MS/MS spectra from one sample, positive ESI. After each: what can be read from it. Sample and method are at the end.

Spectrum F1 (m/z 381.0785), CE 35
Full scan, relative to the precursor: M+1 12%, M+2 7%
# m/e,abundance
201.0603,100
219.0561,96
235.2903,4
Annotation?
Reads as inorganic or metal-containing ion. This scan alone may not settle the call. Estimated probability 0.78. RT = 13.1 min

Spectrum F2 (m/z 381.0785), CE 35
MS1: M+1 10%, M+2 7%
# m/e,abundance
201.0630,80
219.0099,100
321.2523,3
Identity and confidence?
Reads as inorganic or metal-containing ion. This scan alone may not settle the call. Estimated probability 0.78. RT = 13.1 min

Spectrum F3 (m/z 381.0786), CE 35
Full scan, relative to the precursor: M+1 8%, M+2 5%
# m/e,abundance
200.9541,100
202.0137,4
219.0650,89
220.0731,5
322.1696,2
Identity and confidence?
Ranked ion formulas (unconfirmed): C13H21N2O7S2+ (76% of fragment height). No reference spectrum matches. RT = 13.4 min

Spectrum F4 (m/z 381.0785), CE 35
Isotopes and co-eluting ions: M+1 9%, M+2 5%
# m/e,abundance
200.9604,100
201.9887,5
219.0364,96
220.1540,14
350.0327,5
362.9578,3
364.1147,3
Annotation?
Ranked ion formulas (unconfirmed): C13H23N2O5P2S+ (79% of fragment height). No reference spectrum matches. RT = 13.5 min

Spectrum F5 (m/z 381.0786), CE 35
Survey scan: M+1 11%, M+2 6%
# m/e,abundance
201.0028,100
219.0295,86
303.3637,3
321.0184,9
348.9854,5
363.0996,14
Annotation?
Ranked ion formulas (unconfirmed): C15H18NaO10+ (62% of fragment height); C12H17N2O12+ (62% of fragment height). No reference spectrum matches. RT = 13.5 min

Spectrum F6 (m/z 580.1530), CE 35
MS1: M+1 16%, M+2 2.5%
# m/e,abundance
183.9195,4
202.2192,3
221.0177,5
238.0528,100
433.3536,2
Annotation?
Ranked ion formulas (unconfirmed): C32H26N3O6S+ (58% of fragment height). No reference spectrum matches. RT = 13.8 min

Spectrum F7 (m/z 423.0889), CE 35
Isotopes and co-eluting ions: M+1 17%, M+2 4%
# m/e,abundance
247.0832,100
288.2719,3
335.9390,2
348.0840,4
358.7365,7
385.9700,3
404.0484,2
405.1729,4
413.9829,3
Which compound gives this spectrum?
Formula: undetermined. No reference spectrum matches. RT = 14.0 min

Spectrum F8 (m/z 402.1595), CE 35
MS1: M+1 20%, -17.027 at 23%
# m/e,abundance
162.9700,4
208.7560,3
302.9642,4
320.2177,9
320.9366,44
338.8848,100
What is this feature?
Ion formula probably C19H24N5O3S+. Much of the strong signal is not assigned to this ion. RT = 14.1 min

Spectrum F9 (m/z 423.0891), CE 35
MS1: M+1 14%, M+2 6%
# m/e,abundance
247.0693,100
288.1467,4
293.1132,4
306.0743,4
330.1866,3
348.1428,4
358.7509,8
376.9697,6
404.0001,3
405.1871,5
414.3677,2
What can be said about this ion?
Ranked ion formulas (unconfirmed): C13H20N4O10P+ (36% of fragment height). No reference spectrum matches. RT = 14.1 min

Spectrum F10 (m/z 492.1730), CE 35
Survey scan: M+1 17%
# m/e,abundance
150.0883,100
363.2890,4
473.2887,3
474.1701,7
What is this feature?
[M+H]+ of C24H24F3N3O5; best candidate, uncertain: CCn1cc(C(=O)O)c(=O)c2cc(F)c(N3CCN(c4ccccc4OC)CC3)c(OC(F)F)c21. Estimated probability 0.60. RT = 14.3 min.
Chance of each structure for C24H24F3N3O5 [M+H]+: 0.60 CCn1cc(C(=O)O)c(=O)c2cc(F)c(N3CCN(c4ccccc4OC)CC3)c(OC(F)F)c21; 0.40 not listed

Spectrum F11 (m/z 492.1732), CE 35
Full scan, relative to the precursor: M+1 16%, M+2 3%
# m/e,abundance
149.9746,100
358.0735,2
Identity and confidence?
Ion formula probably C24H25F3N3O5+. This scan alone may not settle the call. RT = 14.4 min

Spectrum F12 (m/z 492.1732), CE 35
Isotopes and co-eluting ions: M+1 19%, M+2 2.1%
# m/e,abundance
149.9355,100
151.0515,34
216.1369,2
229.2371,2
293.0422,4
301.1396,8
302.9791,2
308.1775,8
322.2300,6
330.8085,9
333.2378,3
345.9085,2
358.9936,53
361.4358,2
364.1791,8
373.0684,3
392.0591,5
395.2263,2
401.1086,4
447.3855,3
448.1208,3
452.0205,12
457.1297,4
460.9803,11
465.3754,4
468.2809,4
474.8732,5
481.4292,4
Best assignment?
Ion formula probably C24H25F3N3O5+. This scan alone may not settle the call. Much of the strong signal is not assigned to this ion. RT = 14.4 min

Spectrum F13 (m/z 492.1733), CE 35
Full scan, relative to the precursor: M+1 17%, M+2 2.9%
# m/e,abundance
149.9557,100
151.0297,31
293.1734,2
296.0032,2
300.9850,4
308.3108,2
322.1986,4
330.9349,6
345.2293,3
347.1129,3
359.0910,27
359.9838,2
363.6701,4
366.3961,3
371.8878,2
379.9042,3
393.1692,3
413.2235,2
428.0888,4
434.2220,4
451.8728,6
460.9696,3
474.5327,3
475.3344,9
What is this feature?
Ion formula probably C24H25F3N3O5+. This scan alone may not settle the call. Much of the strong signal is not assigned to this ion. RT = 14.4 min

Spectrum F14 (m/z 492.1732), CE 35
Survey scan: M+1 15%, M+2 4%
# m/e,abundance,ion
150.0720,100,
150.9463,39,
331.1873,5,C21H25F2O+
342.1190,4,
358.1396,2,
359.0042,10,
364.3206,5,
371.4250,2,
393.3047,2,
395.1082,3,
397.3750,7,
429.7290,3,
447.2778,2,
449.1487,3,
461.2071,3,
474.4223,3,
475.3272,12,
Which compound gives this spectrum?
[M+H]+ of C24H24F3N3O5; best candidate, uncertain: CCn1cc(C(=O)O)c(=O)c2cc(F)c(N3CCN(c4ccccc4OC)CC3)c(OC(F)F)c21. This scan alone may not settle the call. Estimated probability 0.54. RT = 14.5 min.
Chance of each structure for C24H24F3N3O5 [M+H]+: 0.54 CCn1cc(C(=O)O)c(=O)c2cc(F)c(N3CCN(c4ccccc4OC)CC3)c(OC(F)F)c21; 0.46 not listed

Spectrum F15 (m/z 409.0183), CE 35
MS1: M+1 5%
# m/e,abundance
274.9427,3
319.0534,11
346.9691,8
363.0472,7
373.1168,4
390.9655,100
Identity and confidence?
Reads as inorganic or metal-containing ion. Estimated probability 0.80. RT = 14.7 min

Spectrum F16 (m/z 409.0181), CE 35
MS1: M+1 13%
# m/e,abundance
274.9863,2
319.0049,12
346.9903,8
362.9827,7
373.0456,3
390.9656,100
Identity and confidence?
Reads as inorganic or metal-containing ion. Estimated probability 0.80. RT = 14.7 min

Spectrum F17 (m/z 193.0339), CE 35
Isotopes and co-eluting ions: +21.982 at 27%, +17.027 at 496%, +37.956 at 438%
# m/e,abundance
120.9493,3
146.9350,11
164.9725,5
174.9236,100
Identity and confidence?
Reads as inorganic or metal-containing ion. Estimated probability 0.65. RT = 14.9 min

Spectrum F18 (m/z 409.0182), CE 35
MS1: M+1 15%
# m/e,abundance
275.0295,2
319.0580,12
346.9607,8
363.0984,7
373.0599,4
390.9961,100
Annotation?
Reads as inorganic or metal-containing ion. This scan alone may not settle the call. Estimated probability 0.78. RT = 15.1 min

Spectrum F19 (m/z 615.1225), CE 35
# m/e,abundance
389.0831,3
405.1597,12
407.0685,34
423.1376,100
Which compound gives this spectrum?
Ranked ion formulas (unconfirmed): C28H29ClNaO12+ (100% of fragment height). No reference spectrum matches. The spectrum may be mixed. RT = 15.1 min

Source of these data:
Listed for the study as a whole: Petroselinum crispum, blank sample
Acquired on: LTQ-FT (Thermo Fisher Scientific)
Sample metadata: cultivar: Paramount; tissue: root; organism: Petroselinum crispum; treatment: cultivation shelf grown
Project: LC-MS analysis of parsley
Accession: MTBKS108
